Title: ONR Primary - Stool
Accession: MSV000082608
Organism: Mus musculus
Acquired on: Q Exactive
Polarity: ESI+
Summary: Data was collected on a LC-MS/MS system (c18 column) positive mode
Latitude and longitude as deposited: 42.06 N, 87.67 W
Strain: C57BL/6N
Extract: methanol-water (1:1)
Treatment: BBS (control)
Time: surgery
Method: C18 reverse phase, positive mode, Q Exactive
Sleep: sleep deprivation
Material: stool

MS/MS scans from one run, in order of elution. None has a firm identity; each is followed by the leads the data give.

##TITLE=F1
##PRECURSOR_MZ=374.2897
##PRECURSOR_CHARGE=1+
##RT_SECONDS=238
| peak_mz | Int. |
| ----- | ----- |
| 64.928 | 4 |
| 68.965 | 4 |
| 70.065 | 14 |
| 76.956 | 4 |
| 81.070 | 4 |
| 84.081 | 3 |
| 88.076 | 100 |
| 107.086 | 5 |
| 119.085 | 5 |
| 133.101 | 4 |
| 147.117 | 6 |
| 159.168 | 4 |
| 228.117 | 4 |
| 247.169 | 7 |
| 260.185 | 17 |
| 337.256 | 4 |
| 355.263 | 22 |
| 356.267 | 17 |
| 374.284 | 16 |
Likely formula C20H39NO5 ([M+H]+, ion C20H40NO5+). A better scan would help confirm this.
Annotated peaks: 70.065 C4H8N+; 81.070 C6H9+; 88.076 C4H10NO+; 107.086 C8H11+; 119.085 C9H11+; 133.101 C10H13+; 147.117 C11H15+; 260.185 C13H26NO4+

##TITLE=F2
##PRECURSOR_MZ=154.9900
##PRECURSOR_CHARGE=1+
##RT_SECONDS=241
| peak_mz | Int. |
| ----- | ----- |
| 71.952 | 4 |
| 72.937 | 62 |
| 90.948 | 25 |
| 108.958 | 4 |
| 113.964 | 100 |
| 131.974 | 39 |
Likely inorganic or metal-containing ion.

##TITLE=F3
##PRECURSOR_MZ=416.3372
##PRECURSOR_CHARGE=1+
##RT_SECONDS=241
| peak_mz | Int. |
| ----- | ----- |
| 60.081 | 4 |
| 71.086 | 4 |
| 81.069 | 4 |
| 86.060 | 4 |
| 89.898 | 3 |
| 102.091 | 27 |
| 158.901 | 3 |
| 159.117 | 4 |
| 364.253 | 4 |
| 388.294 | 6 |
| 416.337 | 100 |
Tentative composition C23H46NO5+. A better scan would help confirm this.
Annotated peaks: 60.081 C3H10N+; 71.086 C5H11+; 81.069 C6H9+; 86.060 C4H8NO+; 102.091 C5H12NO+; 159.117 C12H15+; 416.337 C23H46NO5+ (precursor)

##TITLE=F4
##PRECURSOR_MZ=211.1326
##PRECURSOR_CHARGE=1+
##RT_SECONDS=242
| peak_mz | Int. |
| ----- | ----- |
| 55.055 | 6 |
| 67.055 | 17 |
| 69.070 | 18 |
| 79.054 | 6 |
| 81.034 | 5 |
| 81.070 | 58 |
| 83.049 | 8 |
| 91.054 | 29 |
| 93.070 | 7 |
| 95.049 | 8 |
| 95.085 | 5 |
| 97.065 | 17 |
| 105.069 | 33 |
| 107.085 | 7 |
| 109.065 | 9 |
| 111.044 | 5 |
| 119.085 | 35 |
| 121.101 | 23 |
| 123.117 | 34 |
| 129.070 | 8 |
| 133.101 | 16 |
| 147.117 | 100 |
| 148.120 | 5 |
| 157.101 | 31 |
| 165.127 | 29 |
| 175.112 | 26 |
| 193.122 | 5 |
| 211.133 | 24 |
A weak lead: FA 12:2;O2, C12H20O4, [M+H-H2O]+.
Annotated peaks: 55.055 C4H7+; 67.055 C5H7+; 69.070 C5H9+; 79.054 C6H7+; 81.034 C5H5O+; 81.070 C6H9+; 83.049 C5H7O+; 91.054 C7H7+; 93.070 C7H9+; 95.049 C6H7O+; 95.085 C7H11+; 97.065 C6H9O+; 105.069 C8H9+; 107.085 C8H11+; 109.065 C7H9O+; 111.044 C6H7O2+; 119.085 C9H11+ (C3H8O3 lost); 121.101 C9H13+ (C3H6O3 lost); 123.117 C9H15+ (C3H4O3 lost); 129.070 C10H9+ (C2H10O3 lost); 133.101 C10H13+ (C2H6O3 lost); 147.117 C11H15+ (CH2O2 + H2O lost); 157.101 C12H13+ (3 H2O lost); 165.127 C11H17O+ (CH2O2 lost); 175.112 C12H15O+ (2 H2O lost); 193.122 C12H17O2+ (H2O lost); 211.133 C12H19O3+ (precursor)

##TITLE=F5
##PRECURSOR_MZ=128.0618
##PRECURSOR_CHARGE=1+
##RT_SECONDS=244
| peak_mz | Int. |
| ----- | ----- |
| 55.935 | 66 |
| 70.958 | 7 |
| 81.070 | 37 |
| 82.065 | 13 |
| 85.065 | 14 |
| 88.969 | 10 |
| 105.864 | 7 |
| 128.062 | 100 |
Likely inorganic or metal-containing ion. A better scan would help confirm this.

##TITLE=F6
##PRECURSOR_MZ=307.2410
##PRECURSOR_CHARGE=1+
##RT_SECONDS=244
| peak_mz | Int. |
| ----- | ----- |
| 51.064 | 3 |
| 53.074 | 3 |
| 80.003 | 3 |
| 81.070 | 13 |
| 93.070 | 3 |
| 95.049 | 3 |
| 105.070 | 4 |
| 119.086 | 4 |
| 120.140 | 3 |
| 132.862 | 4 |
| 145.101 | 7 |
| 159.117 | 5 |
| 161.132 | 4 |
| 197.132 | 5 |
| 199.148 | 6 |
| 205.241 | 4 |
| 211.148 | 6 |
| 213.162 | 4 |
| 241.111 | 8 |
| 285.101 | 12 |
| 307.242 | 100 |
Low-mass fragments fit 161.132 C12H17+, 159.117 C12H15+, 145.101 C11H13+, 119.086 C9H11+, 105.070 C8H9+, 95.049 C6H7O+, 93.070 C7H9+, 81.070 C6H9+. No formula scored well. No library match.

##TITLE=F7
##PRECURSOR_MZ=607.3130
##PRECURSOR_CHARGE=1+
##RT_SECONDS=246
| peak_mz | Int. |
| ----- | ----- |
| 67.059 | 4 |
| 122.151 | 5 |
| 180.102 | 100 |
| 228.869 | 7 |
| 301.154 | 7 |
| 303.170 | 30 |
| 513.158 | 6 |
Likely formula C33H42N4O7 ([M+H]+, ion C33H43N4O7+).
Annotated peaks: 180.102 C10H14NO2+; 301.154 C17H21N2O3+; 303.170 C17H23N2O3+

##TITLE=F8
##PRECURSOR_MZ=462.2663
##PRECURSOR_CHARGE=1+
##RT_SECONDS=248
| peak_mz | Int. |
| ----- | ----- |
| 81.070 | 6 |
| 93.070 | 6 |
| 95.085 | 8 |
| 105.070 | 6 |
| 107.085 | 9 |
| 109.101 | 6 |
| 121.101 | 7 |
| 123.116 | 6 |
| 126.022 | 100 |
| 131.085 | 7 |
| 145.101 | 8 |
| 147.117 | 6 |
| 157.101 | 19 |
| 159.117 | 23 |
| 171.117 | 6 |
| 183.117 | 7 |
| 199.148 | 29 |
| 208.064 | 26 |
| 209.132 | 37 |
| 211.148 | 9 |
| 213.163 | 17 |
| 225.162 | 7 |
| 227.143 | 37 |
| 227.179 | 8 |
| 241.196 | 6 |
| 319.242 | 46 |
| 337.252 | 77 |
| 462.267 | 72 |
Tentative composition C26H40NO4S+.
Annotated peaks: 81.070 C6H9+; 93.070 C7H9+; 95.085 C7H11+; 105.070 C8H9+; 107.085 C8H11+; 109.101 C8H13+; 121.101 C9H13+; 123.116 C9H15+; 126.022 C2H8NO3S+; 131.085 C10H11+; 145.101 C11H13+; 147.117 C11H15+; 157.101 C12H13+; 159.117 C12H15+; 171.117 C13H15+; 183.117 C14H15+; 199.148 C15H19+; 208.064 C7H14NO4S+; 209.132 C16H17+; 211.148 C16H19+; 213.163 C16H21+; 227.143 C16H19O+; 227.179 C17H23+; 241.196 C18H25+; 319.242 C24H31+; 337.252 C24H33O+; 462.267 C26H40NO4S+ (precursor)

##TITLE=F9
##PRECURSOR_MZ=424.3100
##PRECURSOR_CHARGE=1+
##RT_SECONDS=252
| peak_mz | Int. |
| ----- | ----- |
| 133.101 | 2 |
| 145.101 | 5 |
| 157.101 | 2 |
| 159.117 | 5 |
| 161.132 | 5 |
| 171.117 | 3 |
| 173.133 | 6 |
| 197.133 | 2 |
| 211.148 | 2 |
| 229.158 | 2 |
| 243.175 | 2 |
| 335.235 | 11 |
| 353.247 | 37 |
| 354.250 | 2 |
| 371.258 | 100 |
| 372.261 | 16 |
Low-mass fragments fit 173.133 C13H17+, 159.117 C12H15+. No formula scored well. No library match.

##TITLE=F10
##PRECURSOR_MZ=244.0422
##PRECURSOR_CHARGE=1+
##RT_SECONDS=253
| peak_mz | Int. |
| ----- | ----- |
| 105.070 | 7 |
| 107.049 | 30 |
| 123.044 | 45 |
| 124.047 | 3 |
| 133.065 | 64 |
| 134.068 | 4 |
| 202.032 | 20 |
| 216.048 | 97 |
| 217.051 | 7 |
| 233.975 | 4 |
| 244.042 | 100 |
Tentative composition C13H10NO2S+.
Annotated peaks: 107.049 C7H7O+; 123.044 C7H7O2+; 202.032 C11H8NOS+ (C2H2O lost); 216.048 C12H10NOS+ (CO lost); 244.042 C13H10NO2S+ (precursor)

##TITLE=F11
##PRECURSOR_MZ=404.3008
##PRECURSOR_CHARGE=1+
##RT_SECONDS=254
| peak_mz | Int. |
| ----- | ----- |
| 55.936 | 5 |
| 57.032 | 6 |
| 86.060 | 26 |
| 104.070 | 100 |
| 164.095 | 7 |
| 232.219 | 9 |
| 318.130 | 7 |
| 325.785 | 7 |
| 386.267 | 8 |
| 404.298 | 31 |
A weak lead: CAR 14:0;O2, C21H41NO6, [M+H]+. A better scan would help confirm this.
Annotated peaks: 57.032 C3H5O+; 86.060 C4H8NO+; 104.070 C4H10NO2+; 404.298 C21H42NO6+ (precursor)

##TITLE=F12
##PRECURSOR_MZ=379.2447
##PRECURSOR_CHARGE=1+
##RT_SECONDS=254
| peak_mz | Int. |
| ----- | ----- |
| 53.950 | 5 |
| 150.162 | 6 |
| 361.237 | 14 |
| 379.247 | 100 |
Tentative composition C20H36NaO5+. A better scan would help confirm this.

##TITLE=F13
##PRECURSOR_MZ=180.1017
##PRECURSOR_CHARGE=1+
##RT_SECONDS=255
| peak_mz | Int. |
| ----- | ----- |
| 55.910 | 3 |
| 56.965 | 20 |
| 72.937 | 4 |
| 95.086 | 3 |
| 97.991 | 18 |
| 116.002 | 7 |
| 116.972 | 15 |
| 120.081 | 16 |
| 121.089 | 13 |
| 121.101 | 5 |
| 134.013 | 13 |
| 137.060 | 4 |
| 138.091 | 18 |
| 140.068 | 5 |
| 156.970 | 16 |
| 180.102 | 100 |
Composition C10H14NO2+; not identified further.

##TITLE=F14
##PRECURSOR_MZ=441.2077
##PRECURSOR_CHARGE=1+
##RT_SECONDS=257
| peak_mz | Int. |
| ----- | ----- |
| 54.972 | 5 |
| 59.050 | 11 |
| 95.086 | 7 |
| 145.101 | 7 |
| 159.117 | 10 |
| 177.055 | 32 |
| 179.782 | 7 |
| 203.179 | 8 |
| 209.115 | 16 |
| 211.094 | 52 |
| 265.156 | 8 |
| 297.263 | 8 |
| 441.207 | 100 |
Likely formula C20H34O9 ([M+Na]+, ion C20H34NaO9+). A better scan would help confirm this.
Annotated peaks: 59.050 C3H7O+; 95.086 C7H11+; 145.101 C11H13+; 159.117 C12H15+; 177.055 C10H9O3+; 203.179 C15H23+; 209.115 C10H18NaO3+; 211.094 C9H16NaO4+; 441.207 C20H34NaO9+ (precursor)

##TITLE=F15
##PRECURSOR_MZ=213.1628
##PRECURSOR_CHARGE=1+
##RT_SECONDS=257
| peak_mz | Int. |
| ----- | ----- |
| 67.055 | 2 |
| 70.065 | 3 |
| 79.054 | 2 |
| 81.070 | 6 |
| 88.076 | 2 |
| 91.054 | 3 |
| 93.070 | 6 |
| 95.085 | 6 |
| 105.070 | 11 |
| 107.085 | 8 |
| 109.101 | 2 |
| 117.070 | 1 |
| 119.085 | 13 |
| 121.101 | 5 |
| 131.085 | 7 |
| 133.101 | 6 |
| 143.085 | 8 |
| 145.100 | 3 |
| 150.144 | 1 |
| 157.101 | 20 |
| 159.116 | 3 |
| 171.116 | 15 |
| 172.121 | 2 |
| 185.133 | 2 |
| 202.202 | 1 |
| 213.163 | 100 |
Mass differences fit C2H4 to 185.133, C3H6 to 171.116, C4H8 to 157.101, C5H8 to 145.100. Low-mass fragments fit 171.116 C13H15+, 159.116 C12H15+, 157.101 C12H13+, 145.100 C11H13+, 143.085 C11H11+, 133.101 C10H13+, 131.085 C10H11+, 121.101 C9H13+, 119.085 C9H11+, 117.070 C9H9+, 109.101 C8H13+, 107.085 C8H11+, 105.070 C8H9+, 95.085 C7H11+, 93.070 C7H9+, 91.054 C7H7+, 81.070 C6H9+, 79.054 C6H7+, 67.055 C5H7+. No formula scored well. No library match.

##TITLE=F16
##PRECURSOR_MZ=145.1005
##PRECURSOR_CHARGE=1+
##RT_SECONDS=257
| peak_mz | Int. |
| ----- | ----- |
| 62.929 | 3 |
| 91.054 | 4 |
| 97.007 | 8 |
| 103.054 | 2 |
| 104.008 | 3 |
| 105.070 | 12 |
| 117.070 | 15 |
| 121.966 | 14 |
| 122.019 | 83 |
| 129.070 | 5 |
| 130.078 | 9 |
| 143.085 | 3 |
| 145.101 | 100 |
Composition C11H13+; not identified further.

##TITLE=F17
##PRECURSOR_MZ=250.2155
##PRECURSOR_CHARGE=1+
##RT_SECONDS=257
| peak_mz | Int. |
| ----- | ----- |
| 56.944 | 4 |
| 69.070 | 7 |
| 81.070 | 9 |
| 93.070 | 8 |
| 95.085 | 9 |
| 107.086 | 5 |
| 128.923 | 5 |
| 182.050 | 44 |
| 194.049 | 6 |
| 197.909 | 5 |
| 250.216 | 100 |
Composition C16H28NO+; not identified further. A better scan would help confirm this.

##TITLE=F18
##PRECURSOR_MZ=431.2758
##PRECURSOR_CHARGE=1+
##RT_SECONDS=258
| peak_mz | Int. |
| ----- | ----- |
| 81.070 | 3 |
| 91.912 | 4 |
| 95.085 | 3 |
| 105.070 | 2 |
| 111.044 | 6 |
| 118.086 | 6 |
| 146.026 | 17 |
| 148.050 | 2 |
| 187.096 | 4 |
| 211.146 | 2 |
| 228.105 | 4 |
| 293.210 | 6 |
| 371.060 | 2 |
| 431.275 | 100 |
Tentative composition C24H40NaO5+. A better scan would help confirm this.

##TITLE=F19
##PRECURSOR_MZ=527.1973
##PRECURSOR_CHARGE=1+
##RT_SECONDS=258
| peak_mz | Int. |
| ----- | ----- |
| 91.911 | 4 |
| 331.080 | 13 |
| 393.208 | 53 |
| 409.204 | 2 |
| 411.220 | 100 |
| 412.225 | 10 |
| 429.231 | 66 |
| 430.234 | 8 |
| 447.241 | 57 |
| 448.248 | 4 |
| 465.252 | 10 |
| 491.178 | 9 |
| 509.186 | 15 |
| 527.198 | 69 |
Mass differences fit H2O to 509.186, SO3 to 447.241. Tentative formulas, best first: C31H31N2O4S+ (score 0.10, explains 78%). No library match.
